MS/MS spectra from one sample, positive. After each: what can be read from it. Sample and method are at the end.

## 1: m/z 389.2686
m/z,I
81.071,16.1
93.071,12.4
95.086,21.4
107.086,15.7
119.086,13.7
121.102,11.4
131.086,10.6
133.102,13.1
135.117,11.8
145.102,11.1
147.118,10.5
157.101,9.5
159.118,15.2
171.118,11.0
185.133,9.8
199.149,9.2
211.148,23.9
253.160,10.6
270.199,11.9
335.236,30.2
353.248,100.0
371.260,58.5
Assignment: Neutral losses: H2O to 371.260, 2 H2O to 353.248. [M+H-2H2O]+ of C24H40O6; probably CC(CCC(=O)O)C1CCC2C3C(O)C(O)C4CC(O)CCC4(C)C3CC(O)C12C or a near isomer. Class: Steroids and steroid derivatives. tR 4.0 min.
Chance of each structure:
- 3beta,7alpha,12alpha-Trihydroxychol-5-en-24-oic Acid, CC(CCC(=O)O)C1CCC2C3C(O)C=C4CC(O)CCC4(C)C3CC(O)C12C as [M+H-H2O]+ 11%
- CC(CCC(=O)O)C1CCC2C3C(O)C(O)C4CC(O)CCC4(C)C3CC(O)C12C as [M+H-2H2O]+ 5%
- CC(CCC(=O)O)C1CCC2C3C(=O)C(O)C4CC(O)CCC4(C)C3CCC12C as [M+H-H2O]+ 4%
- not listed 80%

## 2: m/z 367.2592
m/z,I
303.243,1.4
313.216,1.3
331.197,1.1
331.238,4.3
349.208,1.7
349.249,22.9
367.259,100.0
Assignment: Neutral losses: H2O to 349.249. [M+H]+ of C20H34N2O4; best candidate, uncertain: CCCCCCC1CCC2(NC(=O)NC2=O)C1CCCCCCC(=O)O. tR 4.0 min.
Chance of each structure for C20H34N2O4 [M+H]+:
- CCCCCCC1CCC2(NC(=O)NC2=O)C1CCCCCCC(=O)O 55%
- not listed 45%

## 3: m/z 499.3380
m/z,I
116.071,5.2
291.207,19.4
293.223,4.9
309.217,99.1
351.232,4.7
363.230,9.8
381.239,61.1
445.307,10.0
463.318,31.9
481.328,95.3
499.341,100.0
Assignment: Neutral losses: H2O to 481.328, 2 H2O to 463.318, 3 H2O to 445.307. Low-mass fragments fit 116.071 C5H10NO2+. Tentative formulas, best first: C26H47N2O7+ 0.78. The first would be C26H46N2O7 as [M+H]+. tR 4.0 min.

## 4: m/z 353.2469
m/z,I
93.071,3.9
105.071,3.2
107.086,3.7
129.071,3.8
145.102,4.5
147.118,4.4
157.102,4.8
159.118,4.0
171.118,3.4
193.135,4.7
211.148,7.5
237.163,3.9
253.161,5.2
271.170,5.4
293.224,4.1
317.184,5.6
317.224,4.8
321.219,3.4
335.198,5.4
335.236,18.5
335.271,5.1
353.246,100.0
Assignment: Low-mass fragments fit 147.118 C11H15+, 129.071 C10H9+, 107.086 C8H11+, 105.071 C8H9+, 93.071 C7H9+. tR 4.1 min.

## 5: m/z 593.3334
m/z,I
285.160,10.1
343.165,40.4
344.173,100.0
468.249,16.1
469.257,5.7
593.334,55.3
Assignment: Likely formula C33H44N4O6 ([M+H]+, ion C33H45N4O6+). Class: Tetrapyrroles and derivatives. tR 4.1 min.
Chance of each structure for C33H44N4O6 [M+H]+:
- CCC1=C(C)C(Cc2[nH]c(C=C3N=C(CC4NC(=O)C(C)C4CC)C(C)=C3CCC(=O)O)c(CCC(=O)O)c2C)NC1=O (in silico) 16%
- not listed 84%

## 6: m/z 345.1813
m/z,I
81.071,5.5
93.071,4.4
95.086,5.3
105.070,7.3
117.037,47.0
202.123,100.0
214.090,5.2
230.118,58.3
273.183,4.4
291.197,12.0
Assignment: Low-mass fragments fit 105.070 C8H9+, 95.086 C7H11+, 81.071 C6H9+. tR 4.2 min.

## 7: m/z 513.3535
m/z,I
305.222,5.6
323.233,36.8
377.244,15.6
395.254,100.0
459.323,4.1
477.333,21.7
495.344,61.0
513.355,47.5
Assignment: Neutral losses: H2O to 495.344, 2 H2O to 477.333. Ion formula probably C27H49N2O7+. tR 4.2 min.

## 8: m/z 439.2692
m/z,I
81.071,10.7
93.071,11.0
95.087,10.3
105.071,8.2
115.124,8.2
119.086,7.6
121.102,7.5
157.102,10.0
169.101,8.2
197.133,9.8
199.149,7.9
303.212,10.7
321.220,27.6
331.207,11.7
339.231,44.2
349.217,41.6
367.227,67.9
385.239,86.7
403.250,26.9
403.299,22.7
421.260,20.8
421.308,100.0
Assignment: Neutral losses: H2O to 421.260, 2 H2O to 403.250, 3 H2O to 385.239. Fragment formulas: 403.250 C24H35O5+, 385.239 C24H33O4+, 367.227 C24H31O3+, 349.217 C24H29O2+. Likely formula C24H38O7 ([M+H]+, ion C24H39O7+). Class: Steroids and steroid derivatives. tR 4.2 min.

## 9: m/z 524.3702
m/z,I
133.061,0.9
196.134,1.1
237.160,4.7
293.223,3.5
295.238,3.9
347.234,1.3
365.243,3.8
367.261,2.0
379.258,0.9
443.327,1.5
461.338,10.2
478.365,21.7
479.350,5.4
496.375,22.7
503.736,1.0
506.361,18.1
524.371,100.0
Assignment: Neutral losses: H2O to 506.361, CH3NO to 479.350. Tentative formulas, best first: C28H50N3O6+ 0.70. The first would be C28H49N3O6 as [M+H]+. tR 4.3 min.

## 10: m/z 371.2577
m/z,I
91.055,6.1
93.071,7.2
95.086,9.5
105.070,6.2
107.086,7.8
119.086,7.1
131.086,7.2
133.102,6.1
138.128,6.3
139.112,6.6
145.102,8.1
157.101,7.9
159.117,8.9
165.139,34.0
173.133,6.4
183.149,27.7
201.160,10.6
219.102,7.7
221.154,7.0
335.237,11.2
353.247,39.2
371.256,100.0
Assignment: Neutral losses: 2 H2O to 335.237. Low-mass fragments fit 165.139 C10H17N2+, 159.117 C12H15+, 157.101 C12H13+, 145.102 C11H13+, 95.086 C7H11+. tR 4.3 min.

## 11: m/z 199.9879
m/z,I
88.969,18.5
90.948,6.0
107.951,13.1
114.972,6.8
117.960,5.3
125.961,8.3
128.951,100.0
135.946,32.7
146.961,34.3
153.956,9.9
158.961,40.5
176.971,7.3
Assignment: Likely inorganic or metal-containing ion. tR 4.3 min.

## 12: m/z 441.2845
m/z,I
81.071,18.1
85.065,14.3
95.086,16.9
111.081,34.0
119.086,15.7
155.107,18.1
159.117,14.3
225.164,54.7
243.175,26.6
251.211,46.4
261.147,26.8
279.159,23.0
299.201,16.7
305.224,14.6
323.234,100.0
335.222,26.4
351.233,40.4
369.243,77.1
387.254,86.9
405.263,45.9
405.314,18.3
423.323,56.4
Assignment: Neutral losses: 3 H2O to 387.254. Ion formula probably C24H41O7+. Class: Steroids and steroid derivatives. tR 4.3 min.

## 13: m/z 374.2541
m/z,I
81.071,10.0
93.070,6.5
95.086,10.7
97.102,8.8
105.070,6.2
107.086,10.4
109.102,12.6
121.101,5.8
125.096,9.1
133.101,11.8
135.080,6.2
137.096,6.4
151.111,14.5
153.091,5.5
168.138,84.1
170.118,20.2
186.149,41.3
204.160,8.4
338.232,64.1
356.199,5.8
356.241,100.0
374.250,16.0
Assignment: Assigned ions: 186.149 C10H20NO2+, 170.118 C9H16NO2+, 168.138 C10H18NO+, 151.111 C10H15O+. Ion formula probably C19H36NO6+. tR 4.3 min.

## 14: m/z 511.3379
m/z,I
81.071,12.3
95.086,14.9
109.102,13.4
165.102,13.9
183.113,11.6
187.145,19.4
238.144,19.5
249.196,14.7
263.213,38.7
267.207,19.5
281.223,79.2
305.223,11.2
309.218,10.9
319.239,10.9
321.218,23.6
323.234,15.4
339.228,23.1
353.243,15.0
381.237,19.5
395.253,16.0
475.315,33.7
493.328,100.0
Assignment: Neutral losses: H2O to 493.328. Tentative formulas, best first: C27H47N2O7+ 0.75. The first would be C27H46N2O7 as [M+H]+. Assuming C27H47N2O7+: peaks explained: 493.328 C27H45N2O6+, 281.223 C16H29N2O2+. tR 4.3 min.

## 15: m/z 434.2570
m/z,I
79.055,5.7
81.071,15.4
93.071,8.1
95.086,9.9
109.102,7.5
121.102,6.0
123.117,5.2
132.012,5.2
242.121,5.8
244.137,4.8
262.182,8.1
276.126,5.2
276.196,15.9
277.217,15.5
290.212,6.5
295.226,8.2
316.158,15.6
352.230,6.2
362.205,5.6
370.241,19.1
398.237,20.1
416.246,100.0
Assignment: Neutral losses: 2 H2O to 398.237, CH2O2 + H2O to 370.241. Likely formula C21H39NO6S ([M+H]+, ion C21H40NO6S+). tR 4.3 min.

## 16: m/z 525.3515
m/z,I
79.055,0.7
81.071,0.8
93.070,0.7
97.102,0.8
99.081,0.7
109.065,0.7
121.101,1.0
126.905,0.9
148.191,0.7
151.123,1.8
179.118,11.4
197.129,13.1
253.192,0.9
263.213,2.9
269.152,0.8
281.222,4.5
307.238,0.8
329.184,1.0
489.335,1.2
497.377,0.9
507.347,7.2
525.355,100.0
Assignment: Low-mass fragments fit 151.123 C9H15N2+, 109.065 C7H9O+, 97.102 C7H13+, 93.070 C7H9+, 79.055 C6H7+. tR 4.3 min.

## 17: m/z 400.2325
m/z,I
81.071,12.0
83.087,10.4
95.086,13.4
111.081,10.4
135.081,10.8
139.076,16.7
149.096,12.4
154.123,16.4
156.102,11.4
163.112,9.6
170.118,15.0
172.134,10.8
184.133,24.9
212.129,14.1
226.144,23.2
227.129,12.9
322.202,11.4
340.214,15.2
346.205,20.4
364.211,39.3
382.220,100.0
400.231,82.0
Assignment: Neutral losses: 2 H2O to 364.211. Low-mass fragments fit 170.118 C9H16NO2+, 156.102 C8H14NO2+, 154.123 C9H16NO+, 149.096 C10H13O+, 139.076 C8H11O2+. tR 4.4 min.

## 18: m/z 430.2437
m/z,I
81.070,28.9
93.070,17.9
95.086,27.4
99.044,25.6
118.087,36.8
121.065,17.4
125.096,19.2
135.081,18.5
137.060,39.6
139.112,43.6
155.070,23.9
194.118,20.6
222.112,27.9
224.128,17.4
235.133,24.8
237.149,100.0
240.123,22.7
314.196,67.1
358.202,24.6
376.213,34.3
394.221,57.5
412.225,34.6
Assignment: Neutral losses: 3 H2O to 376.213. Fragment formulas: 314.196 C16H28NO5+, 237.149 C14H21O3+. Ion formula probably C21H36NO8+. tR 4.4 min.

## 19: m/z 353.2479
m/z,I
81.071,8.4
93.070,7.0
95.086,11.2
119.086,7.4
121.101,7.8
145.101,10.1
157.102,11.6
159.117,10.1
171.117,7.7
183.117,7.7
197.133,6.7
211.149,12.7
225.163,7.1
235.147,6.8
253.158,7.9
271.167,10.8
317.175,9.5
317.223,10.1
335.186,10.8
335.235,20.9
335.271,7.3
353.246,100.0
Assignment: Low-mass fragments fit 159.117 C12H15+, 157.102 C12H13+, 145.101 C11H13+, 95.086 C7H11+, 81.071 C6H9+. tR 4.4 min.

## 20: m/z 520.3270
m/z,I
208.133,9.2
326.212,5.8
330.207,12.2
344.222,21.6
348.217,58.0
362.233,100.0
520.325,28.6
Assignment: Tentative formulas, best first: C29H46NO7+ 0.83. tR 4.4 min.

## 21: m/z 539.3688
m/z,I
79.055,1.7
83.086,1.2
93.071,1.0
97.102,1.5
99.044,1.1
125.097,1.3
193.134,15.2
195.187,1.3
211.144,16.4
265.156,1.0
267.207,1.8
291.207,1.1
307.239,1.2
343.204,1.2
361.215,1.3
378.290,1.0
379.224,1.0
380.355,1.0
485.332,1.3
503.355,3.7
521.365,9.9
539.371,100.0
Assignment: Assigned ions: 267.207 C15H27N2O2+, 211.144 C11H19N2O2+, 193.134 C11H17N2O+, 79.055 C6H7+. Ion formula probably C29H51N2O7+. tR 4.4 min.

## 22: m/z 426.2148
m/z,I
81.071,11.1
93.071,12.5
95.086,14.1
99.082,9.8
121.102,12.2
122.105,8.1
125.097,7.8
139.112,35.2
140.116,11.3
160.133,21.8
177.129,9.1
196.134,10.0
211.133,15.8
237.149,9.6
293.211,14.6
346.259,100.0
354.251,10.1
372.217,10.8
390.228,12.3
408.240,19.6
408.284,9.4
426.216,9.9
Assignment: Neutral losses: SO3 to 346.259. Low-mass fragments fit 160.133 C8H18NO2+, 139.112 C9H15O+, 125.097 C8H13O+, 93.071 C7H9+. Tentative formulas, best first: C18H36NO8S+ 0.09. tR 4.4 min.

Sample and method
Organism or sample type: Mus musculus
Instrument: Q Exactive
Study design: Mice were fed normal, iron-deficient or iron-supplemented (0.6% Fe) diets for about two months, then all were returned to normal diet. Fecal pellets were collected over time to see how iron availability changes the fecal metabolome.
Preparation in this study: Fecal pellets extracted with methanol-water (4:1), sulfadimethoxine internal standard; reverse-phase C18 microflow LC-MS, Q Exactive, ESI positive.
Time: day 75
Treatment: iron-supplemented diet (0.6% Fe)
Extract: methanol-water (4:1)
Health: healthy
Material: feces
Method: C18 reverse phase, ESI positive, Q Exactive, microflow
Diet phase: returned to normal diet
Study: 09182020 Mouse diet study microflow
Tags: feeding study, iron overload, iron deficiency, metals, iron
